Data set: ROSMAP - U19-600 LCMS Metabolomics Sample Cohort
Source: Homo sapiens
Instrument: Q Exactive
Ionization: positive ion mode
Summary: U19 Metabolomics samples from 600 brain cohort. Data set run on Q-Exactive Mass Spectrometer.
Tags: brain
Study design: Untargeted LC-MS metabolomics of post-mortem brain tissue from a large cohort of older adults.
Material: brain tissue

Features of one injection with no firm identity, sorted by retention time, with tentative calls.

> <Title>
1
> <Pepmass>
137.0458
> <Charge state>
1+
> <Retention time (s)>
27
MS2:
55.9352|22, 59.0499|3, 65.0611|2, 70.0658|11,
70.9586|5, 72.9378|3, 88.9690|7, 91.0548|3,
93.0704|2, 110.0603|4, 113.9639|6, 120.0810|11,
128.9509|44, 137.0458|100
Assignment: C5H5N4O+; most likely C5H4N4O as [M+H]+. No structure assigned.

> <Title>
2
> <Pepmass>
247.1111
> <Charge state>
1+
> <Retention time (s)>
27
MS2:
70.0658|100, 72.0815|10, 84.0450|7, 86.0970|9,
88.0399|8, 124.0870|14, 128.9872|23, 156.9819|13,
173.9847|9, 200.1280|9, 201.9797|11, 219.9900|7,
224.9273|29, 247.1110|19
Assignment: Tentatively Prolyl-Methionine, CSCCC(NC(=O)C1CCCN1)C(=O)O or a related isomer (C10H18N2O3S, [M+H]+). Likely class: Carboxylic acids and derivatives. (p = 0.50).
Assigned peaks: 247.1110: C10H19N2O3S+ precursor | 200.1280: C10H18NO3+ (loss of HNS) | 128.9872: C4H3NO2S+• | 88.0399: C3H6NO2+ | 86.0970: C5H12N+ | 84.0450: C4H6NO+ | 72.0815: C4H10N+ | 70.0658: C4H8N+
Possible structures for C10H18N2O3S [M+H]+ (probability): Prolyl-Methionine, CSCCC(NC(=O)C1CCCN1)C(=O)O (0.39) | something else (0.61)

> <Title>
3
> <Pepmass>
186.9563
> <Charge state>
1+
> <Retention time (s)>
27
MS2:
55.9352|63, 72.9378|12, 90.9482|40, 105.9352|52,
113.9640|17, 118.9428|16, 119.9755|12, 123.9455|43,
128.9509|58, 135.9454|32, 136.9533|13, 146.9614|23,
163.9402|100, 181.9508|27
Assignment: Likely inorganic or metal-containing ion. (p = 0.80)

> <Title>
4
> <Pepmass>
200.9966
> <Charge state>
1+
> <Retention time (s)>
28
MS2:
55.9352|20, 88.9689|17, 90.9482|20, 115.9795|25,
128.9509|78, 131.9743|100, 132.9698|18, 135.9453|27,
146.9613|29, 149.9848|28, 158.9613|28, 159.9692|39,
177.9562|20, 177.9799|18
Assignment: Likely inorganic or metal-containing ion. (p = 0.80)

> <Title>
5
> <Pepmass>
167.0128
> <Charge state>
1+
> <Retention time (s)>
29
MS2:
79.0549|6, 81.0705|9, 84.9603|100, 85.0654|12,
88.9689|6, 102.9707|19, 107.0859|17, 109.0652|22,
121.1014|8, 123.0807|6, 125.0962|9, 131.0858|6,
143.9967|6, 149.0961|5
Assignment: Reads as calcium adduct ion (CaC5H7N2O2+). (p = 0.54)

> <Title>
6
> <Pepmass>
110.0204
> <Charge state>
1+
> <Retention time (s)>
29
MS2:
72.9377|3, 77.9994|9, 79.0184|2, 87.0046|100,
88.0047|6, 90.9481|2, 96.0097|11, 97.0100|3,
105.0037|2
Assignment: Reads as magnesium adduct ion (MgC2H4N3O+). (p = 0.92)

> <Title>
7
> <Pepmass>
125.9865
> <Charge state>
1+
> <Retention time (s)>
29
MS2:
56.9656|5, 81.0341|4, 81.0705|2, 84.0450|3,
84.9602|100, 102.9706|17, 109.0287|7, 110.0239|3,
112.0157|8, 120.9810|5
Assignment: Reads as calcium adduct ion (CaC3H4NO2+). (p = 0.65)

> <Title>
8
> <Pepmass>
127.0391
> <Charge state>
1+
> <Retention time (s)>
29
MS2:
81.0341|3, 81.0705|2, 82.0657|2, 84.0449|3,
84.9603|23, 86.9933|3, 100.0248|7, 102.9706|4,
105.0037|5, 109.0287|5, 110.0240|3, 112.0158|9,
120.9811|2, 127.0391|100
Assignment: Composition C6H7O3+; not identified further.

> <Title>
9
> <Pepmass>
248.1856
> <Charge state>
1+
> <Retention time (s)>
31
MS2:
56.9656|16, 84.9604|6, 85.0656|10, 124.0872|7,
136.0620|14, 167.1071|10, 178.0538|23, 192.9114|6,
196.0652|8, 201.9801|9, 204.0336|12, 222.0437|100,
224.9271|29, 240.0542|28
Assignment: Ion formula probably C12H26NO4+. This scan alone may not settle the call. Much of the strong signal is not assigned to this ion.

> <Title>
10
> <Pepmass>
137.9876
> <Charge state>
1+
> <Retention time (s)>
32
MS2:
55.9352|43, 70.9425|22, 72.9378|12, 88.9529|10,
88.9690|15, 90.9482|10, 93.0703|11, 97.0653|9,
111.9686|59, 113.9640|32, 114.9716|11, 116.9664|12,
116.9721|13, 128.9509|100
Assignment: Likely inorganic or metal-containing ion. (p = 0.80)

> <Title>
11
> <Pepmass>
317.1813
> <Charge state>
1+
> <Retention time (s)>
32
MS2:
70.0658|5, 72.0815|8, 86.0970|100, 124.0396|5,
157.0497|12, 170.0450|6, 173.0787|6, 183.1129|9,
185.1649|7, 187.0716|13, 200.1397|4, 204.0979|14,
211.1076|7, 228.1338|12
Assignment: C13H25N4O5+; most likely C13H24N4O5 as [M+H]+. No structure assigned. (p = 0.74).
Assigned peaks: 228.1338: C10H18N3O3+ (loss of C3H7NO2) | 211.1076: C10H15N2O3+ | 204.0979: C7H14N3O4+ | 200.1397: C9H18N3O2+ | 187.0716: C7H11N2O4+ | 185.1649: C10H21N2O+ | 183.1129: C9H15N2O2+ | 170.0450: C7H8NO4+ | 157.0497: C7H9O4+ | 124.0396: C6H6NO2+ | 86.0970: C5H12N+ | 72.0815: C4H10N+ | 70.0658: C4H8N+

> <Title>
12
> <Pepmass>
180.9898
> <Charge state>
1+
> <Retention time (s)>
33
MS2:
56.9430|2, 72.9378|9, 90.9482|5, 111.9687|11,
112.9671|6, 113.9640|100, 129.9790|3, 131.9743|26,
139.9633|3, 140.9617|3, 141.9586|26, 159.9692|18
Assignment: Likely inorganic or metal-containing ion. (p = 0.80)

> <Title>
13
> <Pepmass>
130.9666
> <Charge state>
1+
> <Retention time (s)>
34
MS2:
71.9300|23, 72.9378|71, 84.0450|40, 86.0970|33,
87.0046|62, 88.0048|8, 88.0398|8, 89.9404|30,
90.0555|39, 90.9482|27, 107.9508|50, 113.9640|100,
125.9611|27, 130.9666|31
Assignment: Reads as iron adduct ion (FeC2H5NO2+). (p = 0.97)

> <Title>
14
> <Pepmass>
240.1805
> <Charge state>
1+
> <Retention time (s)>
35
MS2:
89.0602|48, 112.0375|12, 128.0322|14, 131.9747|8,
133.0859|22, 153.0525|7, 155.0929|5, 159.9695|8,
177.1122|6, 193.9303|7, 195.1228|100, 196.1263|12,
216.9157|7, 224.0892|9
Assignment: Tentatively 3,6,9,12-Tetraoxatetradecan-1-ol, CCOCCOCCOCCOCCO (C10H22O5, [M+NH4]+). This scan alone may not settle the call. (p = 0.55).
Assigned peaks: 195.1228: C8H19O5+ (loss of C2H7N) | 177.1122: C8H17O4+ (loss of C2H9NO) | 89.0602: C4H9O2+
Possible structures for C10H22O5 [M+NH4]+ (probability): 3,6,9,12-Tetraoxatetradecan-1-ol, CCOCCOCCOCCOCCO (0.55) | something else (0.45)

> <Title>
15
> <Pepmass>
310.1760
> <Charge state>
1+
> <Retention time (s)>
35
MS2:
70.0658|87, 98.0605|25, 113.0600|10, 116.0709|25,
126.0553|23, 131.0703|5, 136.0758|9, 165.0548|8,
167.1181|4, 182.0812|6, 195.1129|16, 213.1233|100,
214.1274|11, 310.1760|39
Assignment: Likely Pro-Pro-Pro, O=C(O)C1CCCN1C(=O)C1CCCN1C(=O)C1CCCN1 or a close isomer (C15H23N3O4, [M+H]+). Likely class: Polypeptides. (p = 0.77).
Assigned peaks: 310.1760: C15H24N3O4+ precursor | 213.1233: C10H17N2O3+ (loss of C5H7NO) | 195.1129: C10H15N2O2+ | 182.0812: C9H12NO3+ | 165.0548: C9H9O3+ | 136.0758: C8H10NO+ | 131.0703: C6H11O3+ | 126.0553: C6H8NO2+ | 116.0709: C5H10NO2+ | 113.0600: C6H9O2+ | 98.0605: C5H8NO+ | 70.0658: C4H8N+
Possible structures for C15H23N3O4 [M+H]+ (probability): Pro-Pro-Pro, O=C(O)C1CCCN1C(=O)C1CCCN1C(=O)C1CCCN1 (0.77) | something else (0.23)

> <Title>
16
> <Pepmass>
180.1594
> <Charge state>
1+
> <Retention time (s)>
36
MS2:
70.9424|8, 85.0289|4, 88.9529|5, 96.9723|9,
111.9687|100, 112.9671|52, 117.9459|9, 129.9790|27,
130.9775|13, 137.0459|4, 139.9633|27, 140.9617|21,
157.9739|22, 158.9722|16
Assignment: Likely inorganic or metal-containing ion. This scan alone may not settle the call. (p = 0.78)

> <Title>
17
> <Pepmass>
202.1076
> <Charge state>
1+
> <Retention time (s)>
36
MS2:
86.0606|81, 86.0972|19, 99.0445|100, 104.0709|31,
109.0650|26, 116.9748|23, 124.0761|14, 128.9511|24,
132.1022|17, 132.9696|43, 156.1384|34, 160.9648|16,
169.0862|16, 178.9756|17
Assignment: Tentatively 4-(4-oxopentanoylamino)butanoic acid, CC(=O)CCC(=O)NCCCC(=O)O (C9H15NO4, [M+H]+). (p = 0.67).
Assigned peaks: 132.1022: C6H14NO2+ (loss of C3H2O2) | 124.0761: C7H10NO+ (loss of C2H6O3) | 109.0650: C7H9O+ (loss of C2H7NO3) | 104.0709: C4H10NO2+ (loss of C5H6O2) | 99.0445: C5H7O2+ | 86.0972: C5H12N+ | 86.0606: C4H8NO+
Possible structures for C9H15NO4 [M+H]+ (probability): 4-(4-oxopentanoylamino)butanoic acid, CC(=O)CCC(=O)NCCCC(=O)O (0.67) | something else (0.33)

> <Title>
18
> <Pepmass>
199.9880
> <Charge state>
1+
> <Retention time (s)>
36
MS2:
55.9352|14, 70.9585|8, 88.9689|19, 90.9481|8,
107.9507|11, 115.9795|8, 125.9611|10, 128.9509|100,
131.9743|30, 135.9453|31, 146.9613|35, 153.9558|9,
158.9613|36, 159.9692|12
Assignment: Likely inorganic or metal-containing ion. (p = 0.80)

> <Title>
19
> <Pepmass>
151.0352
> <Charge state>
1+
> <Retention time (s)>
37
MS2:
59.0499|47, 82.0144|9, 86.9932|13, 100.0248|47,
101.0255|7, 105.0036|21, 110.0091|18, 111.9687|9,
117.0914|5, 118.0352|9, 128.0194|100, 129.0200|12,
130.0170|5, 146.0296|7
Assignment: Reads as magnesium adduct ion (MgC5H7N2O2+). This scan alone may not settle the call. (p = 0.77)

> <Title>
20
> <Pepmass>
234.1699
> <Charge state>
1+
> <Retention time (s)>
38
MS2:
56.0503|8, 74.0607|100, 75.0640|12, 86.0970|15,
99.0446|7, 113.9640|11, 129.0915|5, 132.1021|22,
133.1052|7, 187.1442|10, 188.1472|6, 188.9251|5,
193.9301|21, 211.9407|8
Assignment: Ion formula probably C11H24NO4+. (p = 0.78).
Assigned peaks: 132.1021: C6H14NO2+ | 129.0915: C7H13O2+ | 99.0446: C5H7O2+ | 86.0970: C5H12N+ | 74.0607: C3H8NO+ | 56.0503: C3H6N+

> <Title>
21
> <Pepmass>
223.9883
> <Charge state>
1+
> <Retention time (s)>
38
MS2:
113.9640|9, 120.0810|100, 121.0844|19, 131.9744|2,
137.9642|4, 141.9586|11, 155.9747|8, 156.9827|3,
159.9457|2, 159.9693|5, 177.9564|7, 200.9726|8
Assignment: Likely inorganic or metal-containing ion. (p = 0.80)

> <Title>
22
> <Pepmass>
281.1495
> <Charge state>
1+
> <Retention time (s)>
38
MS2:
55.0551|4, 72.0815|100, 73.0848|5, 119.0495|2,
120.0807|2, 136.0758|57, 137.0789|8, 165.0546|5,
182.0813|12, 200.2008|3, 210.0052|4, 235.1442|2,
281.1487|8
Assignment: Likely Val-Tyr, CC(C)C(N)C(=O)NC(Cc1ccc(O)cc1)C(=O)O or a close isomer (C14H20N2O4, [M+H]+). Likely class: Carboxylic acids and derivatives. (p = 0.87).
Assigned peaks: 281.1487: C14H21N2O4+ precursor | 182.0813: C9H12NO3+ (loss of C5H9NO) | 165.0546: C9H9O3+ | 136.0758: C8H10NO+ | 72.0815: C4H10N+ | 55.0551: C4H7+
Possible structures for C14H20N2O4 [M+H]+ (probability): Val-Tyr, CC(C)C(N)C(=O)NC(Cc1ccc(O)cc1)C(=O)O (0.87) | something else (0.13)

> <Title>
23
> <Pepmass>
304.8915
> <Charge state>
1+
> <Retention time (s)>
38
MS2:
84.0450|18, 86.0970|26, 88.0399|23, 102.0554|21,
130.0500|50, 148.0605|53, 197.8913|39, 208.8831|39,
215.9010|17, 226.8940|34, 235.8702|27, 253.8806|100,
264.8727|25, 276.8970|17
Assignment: Likely inorganic or metal-containing ion. (p = 0.80)

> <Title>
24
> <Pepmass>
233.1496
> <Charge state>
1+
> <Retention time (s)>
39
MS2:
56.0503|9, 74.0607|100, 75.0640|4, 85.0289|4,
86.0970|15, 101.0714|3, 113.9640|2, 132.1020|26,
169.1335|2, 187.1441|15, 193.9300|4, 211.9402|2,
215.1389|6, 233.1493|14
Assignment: C10H21N2O4+; most likely C10H20N2O4 as [M+H]+. No structure assigned. Likely class: Carboxylic acids and derivatives. (p = 0.98).
Assigned peaks: 233.1493: C10H21N2O4+ precursor | 215.1389: C10H19N2O3+ (loss of H2O) | 187.1441: C9H19N2O2+ (loss of CH2O2) | 132.1020: C6H14NO2+ | 86.0970: C5H12N+ | 74.0607: C3H8NO+ | 56.0503: C3H6N+
Possible structures for C10H20N2O4 [M+H]+ (probability): Threonylleucine, CC(C)CC(NC(=O)C(N)C(C)O)C(=O)O (0.30) | Thr-Ile, CCC(C)C(NC(=O)C(N)C(C)O)C(=O)O (0.10) | something else (0.60)

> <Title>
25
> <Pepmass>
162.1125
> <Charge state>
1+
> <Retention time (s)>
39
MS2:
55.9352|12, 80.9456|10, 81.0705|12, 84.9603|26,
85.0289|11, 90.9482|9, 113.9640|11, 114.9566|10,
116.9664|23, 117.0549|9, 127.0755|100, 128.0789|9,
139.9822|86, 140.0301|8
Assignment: C7H16NO3+; most likely C7H12O3 as [M+NH4]+. No structure assigned. Much of the strong signal is not assigned to this ion.

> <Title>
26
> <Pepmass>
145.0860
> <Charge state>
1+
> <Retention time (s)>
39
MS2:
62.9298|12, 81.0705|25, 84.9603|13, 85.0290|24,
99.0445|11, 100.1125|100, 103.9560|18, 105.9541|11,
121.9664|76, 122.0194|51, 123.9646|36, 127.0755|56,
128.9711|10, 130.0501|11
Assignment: C7H13O3+; most likely C7H12O3 as [M+H]+. No structure assigned. Much of the strong signal is not assigned to this ion.

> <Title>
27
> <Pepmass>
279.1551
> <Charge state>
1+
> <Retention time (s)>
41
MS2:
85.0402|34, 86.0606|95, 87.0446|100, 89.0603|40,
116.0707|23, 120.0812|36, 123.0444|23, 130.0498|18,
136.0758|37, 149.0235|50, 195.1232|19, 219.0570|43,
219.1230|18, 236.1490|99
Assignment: Ion formula probably C11H23N2O6+. Likely class: Carboxylic acids and derivatives. (p = 0.82).
Assigned peaks: 236.1490: C10H22NO5+ (loss of HNCO) | 219.1230: C10H19O5+ (loss of CH4N2O) | 195.1232: C8H19O5+ (loss of C3H4N2O) | 149.0235: C8H5O3+ | 136.0758: C8H10NO+ | 130.0498: C5H8NO3+ | 123.0444: C7H7O2+ | 120.0812: C8H10N+ | 116.0707: C5H10NO2+ | 89.0603: C4H9O2+ | 87.0446: C4H7O2+ | 86.0606: C4H8NO+ | 85.0402: C3H5N2O+

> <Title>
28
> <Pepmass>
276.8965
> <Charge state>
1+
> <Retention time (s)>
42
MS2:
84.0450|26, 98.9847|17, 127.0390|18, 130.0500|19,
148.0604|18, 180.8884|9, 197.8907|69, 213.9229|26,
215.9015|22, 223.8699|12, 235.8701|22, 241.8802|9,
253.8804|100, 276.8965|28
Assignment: Likely inorganic or metal-containing ion. (p = 0.80)

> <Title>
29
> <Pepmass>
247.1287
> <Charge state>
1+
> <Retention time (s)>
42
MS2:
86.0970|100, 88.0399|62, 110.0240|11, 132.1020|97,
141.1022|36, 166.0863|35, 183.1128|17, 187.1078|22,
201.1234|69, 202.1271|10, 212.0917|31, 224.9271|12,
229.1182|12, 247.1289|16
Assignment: C10H19N2O5+; most likely C10H18N2O5 as [M+H]+. No structure assigned. Likely class: Carboxylic acids and derivatives. (p = 0.97).
Assigned peaks: 247.1289: C10H19N2O5+ precursor | 229.1182: C10H17N2O4+ (loss of H2O) | 212.0917: C10H14NO4+ (loss of H2O + NH3) | 201.1234: C9H17N2O3+ (loss of CH2O2) | 187.1078: C8H15N2O3+ (loss of C2H4O2) | 183.1128: C9H15N2O2+ (loss of CH2O2 + H2O) | 166.0863: C9H12NO2+ (loss of CH7NO3) | 141.1022: C7H13N2O+ | 132.1020: C6H14NO2+ | 110.0240: C5H4NO2+ | 88.0399: C3H6NO2+ | 86.0970: C5H12N+
Possible structures for C10H18N2O5 [M+H]+ (probability): Asp-Ile, CCC(C)C(NC(=O)C(N)CC(=O)O)C(=O)O (0.23) | aspartylleucine, CC(C)CC(NC(=O)C(N)CC(=O)O)C(=O)O (0.15) | something else (0.62)
